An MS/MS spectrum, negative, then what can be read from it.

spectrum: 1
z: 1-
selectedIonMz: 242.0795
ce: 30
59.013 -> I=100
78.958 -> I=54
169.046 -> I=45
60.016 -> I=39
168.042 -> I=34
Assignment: Ion formula C7H17NO6P-; adduct and structure open. A better scan would help confirm this. Retention 14.3 min.
Annotated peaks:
- 168.042 C4H11NO4P- loss of C3H6O2
- 78.958 O3P- loss of C7H17NO3
- 59.013 C2H3O2- loss of C5H14NO4P

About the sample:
Species: Mus musculus
Instrument: Thermo Q Exactive HF-X Orbitrap
Genotype: wild type
Extract: acetonitrile/methanol/water 4/4/2
Material: Liver
Treatment: fed (control)
Method: HILIC negative mode
Title: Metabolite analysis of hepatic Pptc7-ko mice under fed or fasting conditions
